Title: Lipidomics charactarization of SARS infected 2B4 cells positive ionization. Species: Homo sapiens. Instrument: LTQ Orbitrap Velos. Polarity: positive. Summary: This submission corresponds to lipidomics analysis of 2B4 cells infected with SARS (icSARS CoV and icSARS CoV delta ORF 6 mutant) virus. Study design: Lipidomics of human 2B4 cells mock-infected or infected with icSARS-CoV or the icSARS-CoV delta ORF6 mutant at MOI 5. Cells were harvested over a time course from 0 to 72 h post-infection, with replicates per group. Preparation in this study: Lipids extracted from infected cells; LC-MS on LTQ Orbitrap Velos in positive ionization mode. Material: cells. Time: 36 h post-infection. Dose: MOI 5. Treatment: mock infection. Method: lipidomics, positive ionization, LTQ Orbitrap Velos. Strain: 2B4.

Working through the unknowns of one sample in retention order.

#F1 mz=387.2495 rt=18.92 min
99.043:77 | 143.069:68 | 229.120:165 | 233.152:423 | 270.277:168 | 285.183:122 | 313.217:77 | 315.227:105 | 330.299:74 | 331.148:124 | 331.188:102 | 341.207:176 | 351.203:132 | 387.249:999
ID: C24H35O4+; most likely C24H34O4 as [M+H]+. No structure assigned.
Peak assignments: m/z 99.043 C5H7O2+; m/z 143.069 C7H11O3+; m/z 229.120 C15H17O2+ (C9H18O2 lost); m/z 233.152 C15H21O2+ (C9H14O2 lost); m/z 285.183 C19H25O2+ (C5H10O2 lost); m/z 331.188 C20H27O4+ (C4H8 lost); m/z 387.249 C24H35O4+ (precursor)

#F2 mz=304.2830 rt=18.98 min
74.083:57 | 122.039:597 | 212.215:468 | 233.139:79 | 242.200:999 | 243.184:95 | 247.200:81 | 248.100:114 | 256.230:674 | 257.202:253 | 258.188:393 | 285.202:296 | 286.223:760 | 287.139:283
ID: Ion formula probably C17H38NO3+. This scan alone may not settle the call.

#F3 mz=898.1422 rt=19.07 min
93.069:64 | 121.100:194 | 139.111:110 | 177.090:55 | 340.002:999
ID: Fragments with one fitting formula: 139.111 C9H15O+, 121.100 C9H13+, 93.069 C7H9+.

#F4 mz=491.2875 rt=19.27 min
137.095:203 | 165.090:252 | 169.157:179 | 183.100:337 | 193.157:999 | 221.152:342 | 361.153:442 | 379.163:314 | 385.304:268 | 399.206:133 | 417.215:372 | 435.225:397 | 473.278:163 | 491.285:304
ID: Neutral losses: H2O to 473.278, C4H8 to 435.225. Fragments with one fitting formula: 169.157 C11H21O+, 137.095 C9H13O+.

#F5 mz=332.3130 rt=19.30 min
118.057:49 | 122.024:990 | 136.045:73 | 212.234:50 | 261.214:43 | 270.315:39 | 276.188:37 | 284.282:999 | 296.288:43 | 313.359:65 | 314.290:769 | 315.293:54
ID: Ion formula probably C19H42NO3+. This scan alone may not settle the call.

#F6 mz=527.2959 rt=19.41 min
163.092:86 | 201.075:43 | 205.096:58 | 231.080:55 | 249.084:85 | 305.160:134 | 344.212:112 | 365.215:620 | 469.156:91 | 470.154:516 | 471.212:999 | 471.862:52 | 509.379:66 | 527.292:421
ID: Ion formula probably C31H43O7+. This scan alone may not settle the call. Much of the strong signal is not assigned to this ion.

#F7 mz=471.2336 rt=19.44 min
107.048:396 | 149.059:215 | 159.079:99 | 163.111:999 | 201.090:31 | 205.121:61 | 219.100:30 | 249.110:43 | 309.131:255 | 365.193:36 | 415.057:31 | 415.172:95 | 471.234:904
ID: C27H35O7+; most likely C27H34O7 as [M+H]+. No structure assigned.
Peak assignments: m/z 107.048 C7H7O+; m/z 149.059 C9H9O2+; m/z 159.079 C11H11O+; m/z 163.111 C11H15O+; m/z 205.121 C13H17O2+; m/z 249.110 C14H17O4+; m/z 309.131 C16H21O6+ (C11H14O lost); m/z 415.172 C23H27O7+ (C4H8 lost); m/z 471.234 C27H35O7+ (precursor)
Possible structures for C27H34O7 [M+H]+ (probability): CC(C)(C)c1cc(CCC(=O)OCC2(COC(=O)CCc3ccc(O)cc3)COC2)ccc1O (in silico) 17%; other 83%

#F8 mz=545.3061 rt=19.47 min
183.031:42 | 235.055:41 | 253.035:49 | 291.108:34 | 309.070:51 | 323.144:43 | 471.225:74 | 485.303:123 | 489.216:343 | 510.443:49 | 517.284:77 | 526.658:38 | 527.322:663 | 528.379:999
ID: Ion formula probably C31H45O8+. Another ion of the same compound would help confirm this. Much of the strong signal is not assigned to this ion.

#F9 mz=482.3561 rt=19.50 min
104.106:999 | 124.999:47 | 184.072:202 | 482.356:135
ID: Likely the lipid LPC O-16:0 (C24H52NO6P, [M+H]+).
Peak assignments: m/z 104.106 C5H14NO+; m/z 124.999 C2H6O4P+; m/z 184.072 C5H15NO4P+; m/z 482.356 C24H53NO6P+ (precursor)

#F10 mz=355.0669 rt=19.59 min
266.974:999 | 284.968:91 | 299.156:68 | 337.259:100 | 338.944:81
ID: Likely inorganic or metal-containing ion. This scan alone may not settle the call.

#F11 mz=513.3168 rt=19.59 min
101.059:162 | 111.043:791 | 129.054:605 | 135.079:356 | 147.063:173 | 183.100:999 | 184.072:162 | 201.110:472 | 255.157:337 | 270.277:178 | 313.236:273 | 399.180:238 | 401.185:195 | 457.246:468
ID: Fragments with one fitting formula: 129.054 C6H9O3+, 111.043 C6H7O2+, 101.059 C5H9O2+.

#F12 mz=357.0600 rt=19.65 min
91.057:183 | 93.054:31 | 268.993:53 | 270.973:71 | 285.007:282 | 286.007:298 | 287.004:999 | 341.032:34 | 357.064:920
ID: Likely inorganic or metal-containing ion. This scan alone may not settle the call.

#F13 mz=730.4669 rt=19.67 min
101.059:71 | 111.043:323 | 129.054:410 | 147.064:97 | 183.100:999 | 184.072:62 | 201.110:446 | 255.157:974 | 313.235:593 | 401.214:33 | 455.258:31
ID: Ion formula probably C38H68NO12+.
Peak assignments: m/z 101.059 C5H9O2+; m/z 111.043 C6H7O2+; m/z 129.054 C6H9O3+; m/z 147.064 C6H11O4+; m/z 183.100 C10H15O3+; m/z 201.110 C10H17O4+; m/z 255.157 C14H23O4+; m/z 313.235 C18H33O4+

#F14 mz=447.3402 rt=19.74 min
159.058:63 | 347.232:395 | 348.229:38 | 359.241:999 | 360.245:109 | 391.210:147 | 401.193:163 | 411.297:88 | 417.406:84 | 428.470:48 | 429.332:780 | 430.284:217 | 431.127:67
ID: Ion formula probably C26H48NaO4+. This scan alone may not settle the call.

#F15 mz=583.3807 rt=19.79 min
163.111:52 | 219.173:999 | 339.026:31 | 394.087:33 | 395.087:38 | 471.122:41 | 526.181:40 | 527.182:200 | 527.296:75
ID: Fragments with one fitting formula: 163.111 C11H15O+. Formula candidates: C32H55O9+ (score 0.09, explains 42%).

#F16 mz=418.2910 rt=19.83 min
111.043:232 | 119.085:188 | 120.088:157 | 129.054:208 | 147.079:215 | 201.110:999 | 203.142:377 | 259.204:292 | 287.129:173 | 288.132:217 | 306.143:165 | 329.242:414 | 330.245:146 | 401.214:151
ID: Ion formula probably C25H40NO4+. This scan alone may not settle the call.
Peak assignments: m/z 111.043 C6H7O2+; m/z 119.085 C9H11+; m/z 129.054 C6H9O3+; m/z 147.079 C10H11O+; m/z 201.110 C10H17O4+; m/z 203.142 C14H19O+; m/z 259.204 C18H27O+ (C7H13NO3 lost)

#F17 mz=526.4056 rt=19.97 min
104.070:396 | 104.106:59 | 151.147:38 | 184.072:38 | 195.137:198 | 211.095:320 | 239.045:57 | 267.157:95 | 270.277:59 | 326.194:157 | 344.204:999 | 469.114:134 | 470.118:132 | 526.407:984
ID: Formula candidates: C30H56NO6+ (score 0.74, explains 82%). Under C30H56NO6+: main product ions: 344.204 C17H30NO6+, 326.194 C17H28NO5+, 270.277 C17H36NO+, 267.157 C15H23O4+, 211.095 C11H15O4+, 195.137 C12H19O2+.

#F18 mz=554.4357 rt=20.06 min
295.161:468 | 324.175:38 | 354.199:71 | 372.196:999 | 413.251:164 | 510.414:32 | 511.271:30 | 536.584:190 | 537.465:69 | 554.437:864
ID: Ion formula C32H60NO6+; adduct and structure open. This scan alone may not settle the call. Much of the strong signal is not assigned to this ion.

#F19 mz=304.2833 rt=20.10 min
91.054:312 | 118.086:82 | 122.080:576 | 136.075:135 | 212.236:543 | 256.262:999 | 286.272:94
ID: Fragments with one fitting formula: 122.080 C4H12NO3+, 118.086 C5H12NO2+, 91.054 C7H7+. Commonly read as 91.054 (benzyl or tropylium), though other structures fit.

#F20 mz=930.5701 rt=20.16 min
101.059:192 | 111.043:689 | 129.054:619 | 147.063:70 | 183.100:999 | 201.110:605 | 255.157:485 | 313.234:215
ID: Fragments with one fitting formula: 129.054 C6H9O3+, 111.043 C6H7O2+, 101.059 C5H9O2+.

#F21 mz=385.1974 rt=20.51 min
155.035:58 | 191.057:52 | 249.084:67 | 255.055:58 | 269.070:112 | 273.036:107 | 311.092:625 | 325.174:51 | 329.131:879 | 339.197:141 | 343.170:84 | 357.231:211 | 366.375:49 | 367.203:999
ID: Ion formula probably C23H29O5+. This scan alone may not settle the call. Much of the strong signal is not assigned to this ion.

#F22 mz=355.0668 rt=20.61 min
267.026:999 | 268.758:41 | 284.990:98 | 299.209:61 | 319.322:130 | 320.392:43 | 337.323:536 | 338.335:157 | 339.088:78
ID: Likely siloxane background ion. This scan alone may not settle the call.

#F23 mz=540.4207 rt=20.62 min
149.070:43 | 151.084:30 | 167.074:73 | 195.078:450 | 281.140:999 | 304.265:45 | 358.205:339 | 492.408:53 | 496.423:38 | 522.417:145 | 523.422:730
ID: Ion formula probably C31H58NO6+. This scan alone may not settle the call.

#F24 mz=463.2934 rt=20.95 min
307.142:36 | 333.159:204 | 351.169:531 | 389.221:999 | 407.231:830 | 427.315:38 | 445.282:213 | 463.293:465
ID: Neutral losses: H2O to 445.282, C4H8 to 407.231.

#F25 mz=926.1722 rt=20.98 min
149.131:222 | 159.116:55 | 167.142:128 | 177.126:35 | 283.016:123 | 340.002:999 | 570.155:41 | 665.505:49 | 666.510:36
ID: Fragments with one fitting formula: 167.142 C11H19O+, 159.116 C12H15+, 149.131 C11H17+.

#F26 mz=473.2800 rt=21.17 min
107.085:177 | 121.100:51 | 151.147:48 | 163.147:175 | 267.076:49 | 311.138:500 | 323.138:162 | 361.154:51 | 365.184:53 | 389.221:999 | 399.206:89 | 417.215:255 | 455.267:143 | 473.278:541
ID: Fragments with one fitting formula: 163.147 C12H19+, 121.100 C9H13+, 107.085 C8H11+.

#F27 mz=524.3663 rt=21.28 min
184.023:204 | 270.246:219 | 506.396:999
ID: Ion formula C26H55NO7P+; adduct and structure open. This scan alone may not settle the call. Much of the strong signal is not assigned to this ion.

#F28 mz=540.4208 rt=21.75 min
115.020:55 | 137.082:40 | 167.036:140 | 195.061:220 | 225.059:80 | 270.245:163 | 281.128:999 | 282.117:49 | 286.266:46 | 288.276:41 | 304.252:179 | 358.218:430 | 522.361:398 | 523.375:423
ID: Ion formula probably C31H58NO6+. This scan alone may not settle the call.

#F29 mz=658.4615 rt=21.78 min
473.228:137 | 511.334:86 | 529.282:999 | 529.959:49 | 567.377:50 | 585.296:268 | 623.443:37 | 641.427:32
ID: Ion formula C39H64NO7+; adduct and structure open. This scan alone may not settle the call. Much of the strong signal is not assigned to this ion.
